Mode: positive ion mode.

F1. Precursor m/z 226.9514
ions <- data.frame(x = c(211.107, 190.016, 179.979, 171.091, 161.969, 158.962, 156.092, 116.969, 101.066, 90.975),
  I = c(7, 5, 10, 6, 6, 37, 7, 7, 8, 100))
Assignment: Reads as inorganic or metal-containing ion. Confidence 0.80. Eluted at 532 s.

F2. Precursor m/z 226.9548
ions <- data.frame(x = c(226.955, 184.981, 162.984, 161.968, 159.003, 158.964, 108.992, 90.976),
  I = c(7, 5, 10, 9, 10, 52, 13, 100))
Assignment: Reads as inorganic or metal-containing ion. Confidence 0.80. Eluted at 534 s.

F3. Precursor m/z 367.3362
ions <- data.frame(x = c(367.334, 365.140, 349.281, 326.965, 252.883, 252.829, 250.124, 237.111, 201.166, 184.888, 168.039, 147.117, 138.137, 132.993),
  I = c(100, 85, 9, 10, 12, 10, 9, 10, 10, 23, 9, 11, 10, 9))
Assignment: Ion formula probably C27H43+. A better scan would help confirm this. Much of the strong signal is not assigned to this ion. Eluted at 537 s.

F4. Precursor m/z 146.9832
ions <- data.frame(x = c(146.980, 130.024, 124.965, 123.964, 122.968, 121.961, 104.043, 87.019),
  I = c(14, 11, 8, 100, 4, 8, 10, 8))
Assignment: Reads as inorganic or metal-containing ion. A better scan would help confirm this. Confidence 0.61. Eluted at 512 s.

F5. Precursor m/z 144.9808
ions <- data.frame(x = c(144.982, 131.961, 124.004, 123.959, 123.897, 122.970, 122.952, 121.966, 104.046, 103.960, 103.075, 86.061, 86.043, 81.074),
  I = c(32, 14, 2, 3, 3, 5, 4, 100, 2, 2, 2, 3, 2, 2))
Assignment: Reads as inorganic or metal-containing ion. Confidence 0.80. Eluted at 517 s.

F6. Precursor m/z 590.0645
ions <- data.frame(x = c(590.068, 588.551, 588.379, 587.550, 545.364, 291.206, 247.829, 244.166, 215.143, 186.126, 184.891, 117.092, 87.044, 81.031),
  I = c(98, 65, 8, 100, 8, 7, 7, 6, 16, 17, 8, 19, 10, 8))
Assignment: Reads as inorganic or metal-containing ion. Confidence 0.80. Eluted at 526 s.

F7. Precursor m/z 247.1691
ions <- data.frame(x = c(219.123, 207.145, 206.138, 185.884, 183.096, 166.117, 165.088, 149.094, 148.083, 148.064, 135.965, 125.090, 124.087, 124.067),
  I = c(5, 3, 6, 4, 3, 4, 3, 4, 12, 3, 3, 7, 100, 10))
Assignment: Ion formula probably C16H23O2+. A better scan would help confirm this. Eluted at 531 s.

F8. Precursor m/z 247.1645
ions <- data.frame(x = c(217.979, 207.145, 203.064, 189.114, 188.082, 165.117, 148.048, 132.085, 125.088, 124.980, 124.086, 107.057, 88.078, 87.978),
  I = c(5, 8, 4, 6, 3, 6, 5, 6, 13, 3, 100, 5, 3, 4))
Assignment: Ion formula probably C11H23N2O4+. A better scan would help confirm this. Much of the strong signal is not assigned to this ion. Eluted at 513 s.

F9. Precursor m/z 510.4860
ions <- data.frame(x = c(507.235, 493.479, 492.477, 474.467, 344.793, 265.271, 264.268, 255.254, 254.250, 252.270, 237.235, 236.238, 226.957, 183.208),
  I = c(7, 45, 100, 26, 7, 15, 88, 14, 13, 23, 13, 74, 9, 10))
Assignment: Neutral losses: H2O to 492.477, 2 H2O to 474.467. A weak lead: Cer 32:1;O2, C32H63NO3, [M+H]+. Confidence 0.55. Eluted at 551 s.

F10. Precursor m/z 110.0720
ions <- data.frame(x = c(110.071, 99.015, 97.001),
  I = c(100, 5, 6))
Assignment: Ion formula probably C5H8N3+. A better scan would help confirm this. Eluted at 520 s.

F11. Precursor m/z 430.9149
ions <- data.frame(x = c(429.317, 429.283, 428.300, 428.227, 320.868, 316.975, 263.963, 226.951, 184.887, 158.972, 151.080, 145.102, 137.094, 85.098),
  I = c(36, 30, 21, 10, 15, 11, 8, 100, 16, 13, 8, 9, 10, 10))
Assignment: Reads as inorganic or metal-containing ion. A better scan would help confirm this. Confidence 0.57. Eluted at 558 s.

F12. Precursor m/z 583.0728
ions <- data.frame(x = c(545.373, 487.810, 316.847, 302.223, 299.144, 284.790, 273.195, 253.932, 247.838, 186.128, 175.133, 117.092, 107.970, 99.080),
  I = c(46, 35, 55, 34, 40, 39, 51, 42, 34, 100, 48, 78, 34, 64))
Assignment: Reads as inorganic or metal-containing ion. A better scan would help confirm this. Confidence 0.71. Eluted at 528 s.

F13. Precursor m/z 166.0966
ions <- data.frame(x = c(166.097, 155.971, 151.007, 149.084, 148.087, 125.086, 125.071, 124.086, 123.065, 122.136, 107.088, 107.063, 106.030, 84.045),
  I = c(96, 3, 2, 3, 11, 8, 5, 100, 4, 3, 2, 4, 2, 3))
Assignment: Neutral losses: H2O to 148.087, C2H2O to 124.086. Ion formula probably C8H12N3O+. A better scan would help confirm this. Confidence 0.52. Eluted at 536 s.

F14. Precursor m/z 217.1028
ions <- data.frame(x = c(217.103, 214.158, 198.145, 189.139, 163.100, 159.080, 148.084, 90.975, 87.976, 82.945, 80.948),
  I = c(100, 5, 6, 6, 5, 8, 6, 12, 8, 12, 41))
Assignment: Reads as inorganic or metal-containing ion. Confidence 0.80. Eluted at 538 s.

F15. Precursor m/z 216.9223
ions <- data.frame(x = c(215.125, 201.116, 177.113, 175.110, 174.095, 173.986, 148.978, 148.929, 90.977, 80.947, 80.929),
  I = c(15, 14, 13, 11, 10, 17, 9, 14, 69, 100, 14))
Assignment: Likely salt cluster ion: C2O2ClF3Na3+. Confidence 0.97. Eluted at 558 s.

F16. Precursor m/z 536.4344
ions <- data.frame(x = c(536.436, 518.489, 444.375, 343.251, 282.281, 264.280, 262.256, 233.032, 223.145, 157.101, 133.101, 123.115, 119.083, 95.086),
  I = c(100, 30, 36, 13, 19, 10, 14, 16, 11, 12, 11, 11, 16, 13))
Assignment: Small ions: 133.101 C10H13+, 95.086 C7H11+. Eluted at 555 s.

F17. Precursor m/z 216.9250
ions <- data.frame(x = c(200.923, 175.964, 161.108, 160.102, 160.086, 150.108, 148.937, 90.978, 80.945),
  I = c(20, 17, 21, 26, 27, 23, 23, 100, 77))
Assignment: Likely salt cluster ion: C2O2ClF3Na3+. A better scan would help confirm this. Confidence 0.83. Eluted at 553 s.

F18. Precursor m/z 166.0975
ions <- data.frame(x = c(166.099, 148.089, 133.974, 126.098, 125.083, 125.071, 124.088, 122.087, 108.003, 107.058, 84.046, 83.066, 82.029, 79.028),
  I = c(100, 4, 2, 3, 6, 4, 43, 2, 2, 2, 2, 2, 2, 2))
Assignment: Neutral losses: C2H2O to 124.088. Likely formula C8H11N3O ([M+H]+, ion C8H12N3O+). A better scan would help confirm this. Confidence 0.78. Eluted at 505 s.
Structure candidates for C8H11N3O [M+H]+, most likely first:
N-(2,5-dimethylpyrimidin-4-yl)acetamide, CC(=O)Nc1nc(C)ncc1C (in silico) 7%
CC(=O)Nc1cnc(C)nc1C (in silico) 3%
CC(=O)Nc1nc(C)cnc1C (in silico) 3%
something else 87%

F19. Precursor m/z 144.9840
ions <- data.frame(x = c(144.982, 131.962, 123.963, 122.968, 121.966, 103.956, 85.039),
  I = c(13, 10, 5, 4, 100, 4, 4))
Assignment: Ion formula probably C5H2N2NaS+. A better scan would help confirm this. Much of the strong signal is not assigned to this ion. Eluted at 549 s.

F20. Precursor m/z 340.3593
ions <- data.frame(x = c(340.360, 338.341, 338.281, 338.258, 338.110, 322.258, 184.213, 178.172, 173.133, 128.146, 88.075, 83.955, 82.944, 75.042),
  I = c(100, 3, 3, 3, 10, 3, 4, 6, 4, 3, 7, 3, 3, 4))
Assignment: Ion formula probably C22H46NO+. A better scan would help confirm this. Eluted at 509 s.

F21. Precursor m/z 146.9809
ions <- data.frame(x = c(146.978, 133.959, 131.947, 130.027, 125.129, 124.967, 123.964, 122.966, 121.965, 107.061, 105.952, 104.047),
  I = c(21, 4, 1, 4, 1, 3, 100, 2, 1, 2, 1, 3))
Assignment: Reads as inorganic or metal-containing ion. Confidence 0.80. Eluted at 558 s.

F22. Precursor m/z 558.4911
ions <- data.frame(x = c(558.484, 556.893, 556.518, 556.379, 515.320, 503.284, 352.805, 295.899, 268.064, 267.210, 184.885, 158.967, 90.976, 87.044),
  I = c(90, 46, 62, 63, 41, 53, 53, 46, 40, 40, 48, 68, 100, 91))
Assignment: Ion formula probably C34H65NNaO3+. This ion alone may not settle the call. Much of the strong signal is not assigned to this ion. Eluted at 555 s.

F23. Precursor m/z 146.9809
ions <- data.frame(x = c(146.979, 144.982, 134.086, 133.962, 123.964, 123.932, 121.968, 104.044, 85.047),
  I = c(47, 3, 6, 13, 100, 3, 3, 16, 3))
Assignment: Reads as inorganic or metal-containing ion. Confidence 0.80. Eluted at 531 s.

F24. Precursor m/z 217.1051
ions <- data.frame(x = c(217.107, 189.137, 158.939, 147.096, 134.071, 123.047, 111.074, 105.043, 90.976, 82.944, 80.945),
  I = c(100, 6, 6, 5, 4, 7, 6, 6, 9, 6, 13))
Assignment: Reads as inorganic or metal-containing ion. A better scan would help confirm this. Confidence 0.78. Eluted at 541 s.

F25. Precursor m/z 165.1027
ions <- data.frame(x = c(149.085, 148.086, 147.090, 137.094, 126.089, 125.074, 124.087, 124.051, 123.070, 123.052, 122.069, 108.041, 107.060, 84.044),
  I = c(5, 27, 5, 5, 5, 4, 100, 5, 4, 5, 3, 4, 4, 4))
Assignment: Ion formula probably C9H13N2O+. This ion alone may not settle the call. Confidence 0.60. Eluted at 556 s.

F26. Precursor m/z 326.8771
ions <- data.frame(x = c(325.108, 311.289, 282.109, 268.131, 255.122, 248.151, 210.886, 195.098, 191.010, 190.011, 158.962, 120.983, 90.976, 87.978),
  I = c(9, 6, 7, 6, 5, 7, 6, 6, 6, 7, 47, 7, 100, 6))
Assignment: Likely salt cluster ion: C2H4O4Cl2F3Na3K+. A better scan would help confirm this. Confidence 0.92. Eluted at 556 s.

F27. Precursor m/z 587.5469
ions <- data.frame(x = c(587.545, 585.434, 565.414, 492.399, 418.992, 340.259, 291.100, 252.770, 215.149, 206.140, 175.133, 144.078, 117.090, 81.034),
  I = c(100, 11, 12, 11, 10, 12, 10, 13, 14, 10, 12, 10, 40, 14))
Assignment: Ion formula probably C36H72N2NaO2+. This ion alone may not settle the call. Eluted at 524 s.

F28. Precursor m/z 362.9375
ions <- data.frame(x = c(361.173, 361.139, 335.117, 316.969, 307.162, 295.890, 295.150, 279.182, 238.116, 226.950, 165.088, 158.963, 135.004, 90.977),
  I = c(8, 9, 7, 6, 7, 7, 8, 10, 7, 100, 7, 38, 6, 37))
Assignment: Reads as inorganic or metal-containing ion. A better scan would help confirm this. Confidence 0.58. Eluted at 557 s.

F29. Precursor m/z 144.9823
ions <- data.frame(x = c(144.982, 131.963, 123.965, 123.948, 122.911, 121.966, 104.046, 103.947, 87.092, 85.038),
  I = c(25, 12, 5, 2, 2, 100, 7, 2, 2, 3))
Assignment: Reads as inorganic or metal-containing ion. Confidence 0.80. Eluted at 538 s.

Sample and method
Species: Homo sapiens
Instrument: impact
Time: day 24
Material: feces
Extract: ethanol-water (9:1)
Clinical group: healthy
Method: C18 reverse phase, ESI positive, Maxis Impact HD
Project: Malawi Legume Study
